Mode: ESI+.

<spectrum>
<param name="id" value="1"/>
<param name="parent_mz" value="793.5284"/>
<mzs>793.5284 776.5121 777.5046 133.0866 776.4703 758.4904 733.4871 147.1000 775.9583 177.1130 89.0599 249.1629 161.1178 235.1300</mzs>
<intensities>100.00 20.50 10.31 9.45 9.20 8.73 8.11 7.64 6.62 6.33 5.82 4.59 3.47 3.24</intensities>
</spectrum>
Precursor loses NH3 to 776.5121. Low-mass fragments fit 89.0599 C4H9O2+. Often a marker: 89.0599 (polyethylene glycol unit); isomers are possible. Observed at 4.4 min.

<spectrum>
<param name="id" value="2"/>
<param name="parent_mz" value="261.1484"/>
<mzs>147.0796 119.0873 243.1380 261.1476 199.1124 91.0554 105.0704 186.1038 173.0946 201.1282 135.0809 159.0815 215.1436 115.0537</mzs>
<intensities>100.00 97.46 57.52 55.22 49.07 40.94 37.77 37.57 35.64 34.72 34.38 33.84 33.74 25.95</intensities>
<ann>"" "C9H11+" "C16H19O2+ (loss of H2O)" "precursor" "C14H15O+ (loss of C2H6O2)" "C7H7+" "C8H9+" "" "" "C14H17O+ (loss of C2H4O2)" "C9H11O+" "C11H11O+" "C15H19O+ (loss of CH2O2)" "C9H7+"</ann>
</spectrum>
The ion is C16H21O3+. Observed at 4.4 min.

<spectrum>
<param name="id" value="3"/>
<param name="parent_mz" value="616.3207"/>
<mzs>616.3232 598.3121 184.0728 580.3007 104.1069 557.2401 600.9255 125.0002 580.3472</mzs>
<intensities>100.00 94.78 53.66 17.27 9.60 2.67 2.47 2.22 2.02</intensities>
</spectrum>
Precursor loses H2O to 598.3121, 2 H2O to 580.3007. Low-mass fragments fit 104.1069 C5H14NO+. Formula candidates: C32H46N3O9+ (score 0.28, explains 76%). Observed at 4.4 min.

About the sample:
Species: Homo sapiens
MS platform: Q-Tof Premier
Study design: Serum metabolomics of human samples analysed by LC-MS on a Q-Tof Premier.
Sample: method: Q-Tof Premier; material: serum
Title: serum metabolomics
Tags: serum, metabolomics
